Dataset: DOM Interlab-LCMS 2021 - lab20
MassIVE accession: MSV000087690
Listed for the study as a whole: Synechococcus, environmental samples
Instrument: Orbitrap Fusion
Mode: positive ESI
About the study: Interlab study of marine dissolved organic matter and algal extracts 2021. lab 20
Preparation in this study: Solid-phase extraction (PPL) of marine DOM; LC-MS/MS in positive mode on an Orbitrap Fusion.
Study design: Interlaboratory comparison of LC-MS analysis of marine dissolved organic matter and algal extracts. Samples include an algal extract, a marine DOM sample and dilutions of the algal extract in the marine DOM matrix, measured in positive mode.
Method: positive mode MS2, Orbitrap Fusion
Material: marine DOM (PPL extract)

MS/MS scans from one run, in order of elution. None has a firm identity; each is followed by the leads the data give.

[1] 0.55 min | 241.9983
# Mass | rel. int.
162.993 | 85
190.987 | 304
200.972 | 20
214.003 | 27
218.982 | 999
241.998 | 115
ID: Reads as inorganic or metal-containing ion. (p = 0.80)

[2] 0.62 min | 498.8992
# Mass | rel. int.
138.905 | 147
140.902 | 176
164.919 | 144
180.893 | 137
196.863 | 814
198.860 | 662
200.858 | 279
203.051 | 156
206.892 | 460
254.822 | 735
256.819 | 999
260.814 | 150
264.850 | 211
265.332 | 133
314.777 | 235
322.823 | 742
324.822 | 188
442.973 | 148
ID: Reads as inorganic or metal-containing ion. (p = 0.80)

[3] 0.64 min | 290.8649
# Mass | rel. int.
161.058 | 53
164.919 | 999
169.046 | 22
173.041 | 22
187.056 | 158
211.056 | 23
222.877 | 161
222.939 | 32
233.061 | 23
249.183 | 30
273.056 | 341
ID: Reads as inorganic or metal-containing ion. (p = 0.80)

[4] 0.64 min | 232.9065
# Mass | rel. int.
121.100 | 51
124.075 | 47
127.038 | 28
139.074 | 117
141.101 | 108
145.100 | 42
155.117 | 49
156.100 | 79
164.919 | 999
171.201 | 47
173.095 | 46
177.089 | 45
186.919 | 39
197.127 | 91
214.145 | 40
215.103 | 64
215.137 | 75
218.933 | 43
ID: No confident formula. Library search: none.

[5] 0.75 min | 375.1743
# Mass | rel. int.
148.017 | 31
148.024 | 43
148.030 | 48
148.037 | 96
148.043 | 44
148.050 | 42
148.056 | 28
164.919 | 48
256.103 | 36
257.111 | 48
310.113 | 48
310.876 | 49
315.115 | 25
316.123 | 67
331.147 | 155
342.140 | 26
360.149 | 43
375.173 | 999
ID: No confident formula. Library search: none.

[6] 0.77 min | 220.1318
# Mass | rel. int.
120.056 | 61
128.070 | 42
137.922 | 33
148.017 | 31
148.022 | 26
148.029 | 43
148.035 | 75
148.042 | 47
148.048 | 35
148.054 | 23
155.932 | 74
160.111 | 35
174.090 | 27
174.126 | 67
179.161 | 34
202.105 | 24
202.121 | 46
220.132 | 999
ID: Tentative composition C13H18NO2+.

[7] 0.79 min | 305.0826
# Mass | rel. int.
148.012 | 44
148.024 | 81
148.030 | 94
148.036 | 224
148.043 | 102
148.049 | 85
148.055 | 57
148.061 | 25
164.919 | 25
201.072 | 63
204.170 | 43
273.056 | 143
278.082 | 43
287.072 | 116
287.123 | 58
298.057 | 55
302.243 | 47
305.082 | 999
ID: C10H18NaO9+; most likely C10H18O9 as [M+Na]+. No structure assigned. This scan alone may not settle the call. (p = 0.90).
Peak formulas, by exact mass: 201.072 C7H14NaO5+; 273.056 C9H14NaO8+ loss of CH4O; 287.072 C10H16NaO8+ loss of H2O; 305.082 C10H18NaO9+ (precursor)

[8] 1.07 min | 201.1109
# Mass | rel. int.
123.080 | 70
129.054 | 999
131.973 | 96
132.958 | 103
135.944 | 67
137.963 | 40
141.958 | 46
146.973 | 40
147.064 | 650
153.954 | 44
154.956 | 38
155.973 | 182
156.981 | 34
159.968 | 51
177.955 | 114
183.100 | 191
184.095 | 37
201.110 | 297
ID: C10H17O4+; most likely C10H16O4 as [M+H]+. No structure assigned. (p = 0.85).
Peak formulas, by exact mass: 123.080 C8H11O+ loss of C2H6O3; 129.054 C6H9O3+ loss of C4H8O; 147.064 C6H11O4+ loss of C4H6; 183.100 C10H15O3+ loss of H2O; 201.110 C10H17O4+ (precursor)

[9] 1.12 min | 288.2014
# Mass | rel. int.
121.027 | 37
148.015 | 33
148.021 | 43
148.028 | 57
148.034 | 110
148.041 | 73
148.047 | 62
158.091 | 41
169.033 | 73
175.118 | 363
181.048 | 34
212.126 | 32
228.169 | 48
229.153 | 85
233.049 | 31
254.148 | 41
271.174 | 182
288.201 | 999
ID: Tentative composition C12H26N5O3+. Class: Carboxylic acids and derivatives. (p = 0.57).
Peak formulas, by exact mass: 121.027 C7H5O2+; 158.091 C6H12N3O2+; 175.118 C6H15N4O2+; 228.169 C11H22N3O2+ loss of CH4N2O; 229.153 C11H21N2O3+ loss of CH5N3; 271.174 C12H23N4O3+ loss of NH3; 288.201 C12H26N5O3+ (precursor)
Possible structures for C12H25N5O3 [M+H]+ (probability): NCCCCCC(=O)NC(CCCN=C(N)N)C(=O)O: 16%; LR dipeptide, CC(C)CC(N)C(=O)NC(CCCN=C(N)N)C(=O)O: 8%; Arginylleucine, CC(C)CC(NC(=O)C(N)CCCNC(=N)N)C(=O)O: 6%; isoleucylarginine, CCC(C)C(N)C(=O)NC(CCCN=C(N)N)C(=O)O: 4%; other: 66%

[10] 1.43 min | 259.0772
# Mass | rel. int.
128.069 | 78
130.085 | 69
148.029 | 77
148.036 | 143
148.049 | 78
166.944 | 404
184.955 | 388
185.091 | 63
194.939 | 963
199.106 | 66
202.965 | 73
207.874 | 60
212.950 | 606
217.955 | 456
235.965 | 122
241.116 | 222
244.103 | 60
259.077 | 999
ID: Small ions: 128.069 C6H10NO2+. No confident formula. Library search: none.

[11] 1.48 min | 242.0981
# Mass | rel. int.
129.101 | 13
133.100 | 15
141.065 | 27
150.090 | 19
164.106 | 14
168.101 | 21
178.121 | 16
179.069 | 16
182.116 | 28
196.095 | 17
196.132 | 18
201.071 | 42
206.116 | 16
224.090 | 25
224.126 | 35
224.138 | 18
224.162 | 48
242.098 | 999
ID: Composition C9H17NNaO5+; not identified further. Another ion of the same compound would help confirm this.

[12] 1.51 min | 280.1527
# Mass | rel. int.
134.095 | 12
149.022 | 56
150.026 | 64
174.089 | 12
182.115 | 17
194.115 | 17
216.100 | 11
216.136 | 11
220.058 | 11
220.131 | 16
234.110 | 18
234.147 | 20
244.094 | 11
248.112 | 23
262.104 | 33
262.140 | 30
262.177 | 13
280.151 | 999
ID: Tentative composition C15H22NO4+. (p = 0.87).
Peak formulas, by exact mass: 134.095 C9H12N+; 149.022 C8H5O3+; 174.089 C11H12NO+; 182.115 C10H16NO2+ loss of C5H6O2; 194.115 C11H16NO2+ loss of C4H6O2; 216.100 C13H14NO2+ loss of C2H8O2; 216.136 C14H18NO+ loss of CH2O2 + H2O; 220.131 C13H18NO2+ loss of C2H4O2; 234.110 C13H16NO3+ loss of C2H6O; 234.147 C14H20NO2+ loss of CH2O2; 280.151 C15H22NO4+ (precursor)

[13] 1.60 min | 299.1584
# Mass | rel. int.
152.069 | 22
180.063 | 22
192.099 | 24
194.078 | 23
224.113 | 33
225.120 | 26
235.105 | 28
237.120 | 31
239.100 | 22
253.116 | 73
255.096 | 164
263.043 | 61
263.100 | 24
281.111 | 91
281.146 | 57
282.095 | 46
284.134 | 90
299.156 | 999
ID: Composition C14H23N2O5+; not identified further. This scan alone may not settle the call.

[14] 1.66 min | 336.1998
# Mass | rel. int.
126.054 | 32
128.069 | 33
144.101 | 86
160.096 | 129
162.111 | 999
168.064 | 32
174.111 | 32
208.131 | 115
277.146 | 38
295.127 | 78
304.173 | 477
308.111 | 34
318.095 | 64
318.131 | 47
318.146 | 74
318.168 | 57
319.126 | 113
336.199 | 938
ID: Tentative composition C15H30NO7+. (p = 0.78).
Peak formulas, by exact mass: 144.101 C7H14NO2+; 160.096 C7H14NO3+; 162.111 C7H16NO3+; 208.131 C12H18NO2+; 304.173 C14H26NO6+ loss of CH4O; 336.199 C15H30NO7+ (precursor)

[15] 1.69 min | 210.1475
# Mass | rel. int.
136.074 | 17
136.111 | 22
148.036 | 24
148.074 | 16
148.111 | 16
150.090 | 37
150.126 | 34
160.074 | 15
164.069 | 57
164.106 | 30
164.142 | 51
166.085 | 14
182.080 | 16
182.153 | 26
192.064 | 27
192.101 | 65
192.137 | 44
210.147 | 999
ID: C12H20NO2+; most likely C12H19NO2 as [M+H]+. No structure assigned. (p = 0.79).
Peak formulas, by exact mass: 136.074 C8H10NO+ loss of C4H10O; 136.111 C9H14N+ loss of C3H6O2; 148.074 C9H10NO+ loss of C3H10O; 148.111 C10H14N+ loss of C2H6O2; 150.090 C9H12NO+ loss of C3H8O; 150.126 C10H16N+ loss of C2H4O2; 164.106 C10H14NO+ loss of C2H6O; 164.142 C11H18N+ loss of CH2O2; 166.085 C9H12NO2+ loss of C3H8; 182.153 C11H20NO+ loss of CO; 192.137 C12H18NO+ loss of H2O; 210.147 C12H20NO2+ (precursor)

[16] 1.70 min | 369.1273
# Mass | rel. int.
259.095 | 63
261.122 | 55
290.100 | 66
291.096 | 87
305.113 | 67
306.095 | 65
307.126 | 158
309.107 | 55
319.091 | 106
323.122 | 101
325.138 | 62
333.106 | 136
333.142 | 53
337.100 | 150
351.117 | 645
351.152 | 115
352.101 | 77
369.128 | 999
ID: C16H21N2O8+; most likely C16H20N2O8 as [M+H]+. No structure assigned. (p = 0.82).
Peak formulas, by exact mass: 259.095 C15H15O4+; 261.122 C14H17N2O3+; 290.100 C15H16NO5+ loss of CH5NO3; 291.096 C14H15N2O5+ loss of C2H6O3; 306.095 C15H16NO6+ loss of CH5NO2; 307.126 C15H19N2O5+ loss of CH2O3; 319.091 C15H15N2O6+ loss of CH6O2; 333.106 C16H17N2O6+ loss of 2 H2O; 337.100 C15H17N2O7+ loss of CH4O; 351.117 C16H19N2O7+ loss of H2O; 369.128 C16H21N2O8+ (precursor)

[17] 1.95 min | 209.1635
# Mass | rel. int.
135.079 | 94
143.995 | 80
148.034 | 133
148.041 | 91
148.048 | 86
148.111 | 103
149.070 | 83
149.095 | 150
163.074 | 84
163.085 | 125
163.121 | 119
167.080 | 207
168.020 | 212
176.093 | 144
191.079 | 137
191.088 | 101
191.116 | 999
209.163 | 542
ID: Tentative composition C12H21N2O+. The call may need more than this one scan.

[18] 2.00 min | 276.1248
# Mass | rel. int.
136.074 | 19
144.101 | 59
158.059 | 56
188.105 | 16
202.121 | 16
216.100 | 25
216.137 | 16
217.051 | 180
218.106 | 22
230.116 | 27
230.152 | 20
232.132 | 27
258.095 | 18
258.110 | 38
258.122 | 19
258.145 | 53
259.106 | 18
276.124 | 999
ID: Precursor loses C3H9N to 217.051. Candidate ion formulas, none certain: C12H22NO4S+, score 0.51. Top candidate: [M+H]+ of C12H21NO4S. If C12H22NO4S+: assigned ions: 217.051 C9H13O4S+, 188.105 C12H14NO+, 158.059 C10H8NO+, 144.101 C7H14NO2+, 136.074 C8H10NO+. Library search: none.

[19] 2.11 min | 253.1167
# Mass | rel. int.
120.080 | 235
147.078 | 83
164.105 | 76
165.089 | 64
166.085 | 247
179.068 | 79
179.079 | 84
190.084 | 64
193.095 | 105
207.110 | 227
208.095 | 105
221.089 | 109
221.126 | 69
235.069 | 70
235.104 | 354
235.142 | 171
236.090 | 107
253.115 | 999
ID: Tentative composition C12H17N2O4+. This scan alone may not settle the call.

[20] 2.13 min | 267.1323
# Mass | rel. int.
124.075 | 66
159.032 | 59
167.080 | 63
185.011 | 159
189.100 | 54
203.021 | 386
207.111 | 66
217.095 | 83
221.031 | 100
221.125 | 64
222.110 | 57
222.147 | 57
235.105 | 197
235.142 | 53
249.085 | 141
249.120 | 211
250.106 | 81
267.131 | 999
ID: C13H19N2O4+; most likely C13H18N2O4 as [M+H]+. No structure assigned.

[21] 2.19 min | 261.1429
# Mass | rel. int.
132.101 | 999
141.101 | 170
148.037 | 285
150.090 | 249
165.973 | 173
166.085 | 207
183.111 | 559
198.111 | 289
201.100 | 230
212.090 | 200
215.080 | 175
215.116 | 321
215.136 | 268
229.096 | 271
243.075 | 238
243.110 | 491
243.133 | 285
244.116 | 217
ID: C11H21N2O5+; most likely C11H20N2O5 as [M+H]+. No structure assigned. Class: Carboxylic acids and derivatives. (p = 0.77).
Peak formulas, by exact mass: 132.101 C6H14NO2+; 141.101 C7H13N2O+; 148.037 C8H6NO2+; 150.090 C9H12NO+; 166.085 C9H12NO2+ loss of C2H9NO3; 183.111 C9H15N2O2+ loss of C2H6O3; 198.111 C10H16NO3+ loss of CH5NO2; 212.090 C10H14NO4+ loss of CH7NO; 215.136 C10H19N2O3+ loss of CH2O2; 243.133 C11H19N2O4+ loss of H2O
Possible structures for C11H20N2O5 [M+H]+ (probability): gamma-Glu-Ile, CCC(C)C(NC(=O)CCC(N)C(=O)O)C(=O)O: 15%; 2-[[(4S)-4-amino-4-carboxybutanoyl]amino]hexanoic acid, CCCCC(NC(=O)CCC(N)C(=O)O)C(=O)O: 10%; gamma-Glutamylleucine, CC(C)CC(NC(=O)CCC(N)C(=O)O)C(=O)O: 8%; 6-[[(4S)-4-amino-4-carboxybutanoyl]amino]hexanoic acid, NC(CCC(=O)NCCCCCC(=O)O)C(=O)O: 5%; Glu-Leu, CC(C)CC(NC(=O)C(N)CCC(=O)O)C(=O)O: 4%; other: 58%

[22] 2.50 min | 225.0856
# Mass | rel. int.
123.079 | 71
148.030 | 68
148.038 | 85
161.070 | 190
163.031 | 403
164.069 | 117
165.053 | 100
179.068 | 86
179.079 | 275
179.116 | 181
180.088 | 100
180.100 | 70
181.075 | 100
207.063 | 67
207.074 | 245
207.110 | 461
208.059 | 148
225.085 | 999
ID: C10H13N2O4+; most likely C10H12N2O4 as [M+H]+. No structure assigned. (p = 0.81).
Peak formulas, by exact mass: 123.079 C8H11O+; 148.038 C8H6NO2+ loss of C2H7NO2; 161.070 C9H9N2O+ loss of CH2O2 + H2O; 164.069 C9H10NO2+ loss of CH3NO2; 165.053 C9H9O3+ loss of CH4N2O; 179.079 C9H11N2O2+ loss of CH2O2; 180.088 C9H12N2O2+•; 207.074 C10H11N2O3+ loss of H2O; 208.059 C10H10NO4+ loss of NH3; 225.085 C10H13N2O4+ (precursor)

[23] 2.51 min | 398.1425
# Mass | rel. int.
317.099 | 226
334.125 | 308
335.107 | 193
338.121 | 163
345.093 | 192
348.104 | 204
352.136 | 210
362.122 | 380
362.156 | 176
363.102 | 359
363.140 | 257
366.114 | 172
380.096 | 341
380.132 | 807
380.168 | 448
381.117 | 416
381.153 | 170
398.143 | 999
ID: Composition C18H24NO9+; not identified further.

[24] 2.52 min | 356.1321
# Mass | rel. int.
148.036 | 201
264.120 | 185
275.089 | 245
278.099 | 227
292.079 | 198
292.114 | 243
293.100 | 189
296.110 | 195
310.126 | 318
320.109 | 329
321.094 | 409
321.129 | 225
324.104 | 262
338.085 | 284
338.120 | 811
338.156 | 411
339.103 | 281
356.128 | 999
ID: Precursor loses H2O to 338.120, H2O + NH3 to 321.094, CH2O2 to 310.126, C2H4O2 to 296.110. No confident formula. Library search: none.

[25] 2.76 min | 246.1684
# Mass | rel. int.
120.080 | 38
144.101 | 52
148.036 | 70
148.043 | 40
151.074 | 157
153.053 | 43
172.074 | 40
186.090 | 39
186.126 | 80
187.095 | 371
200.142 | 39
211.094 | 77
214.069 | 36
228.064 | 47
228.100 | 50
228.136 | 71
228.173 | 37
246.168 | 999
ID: Tentative composition C12H24NO4+. (p = 0.89).
Peak formulas, by exact mass: 120.080 C8H10N+; 144.101 C7H14NO2+; 151.074 C9H11O2+ loss of C3H13NO2; 187.095 C9H15O4+ loss of C3H9N; 246.168 C12H24NO4+ (precursor)
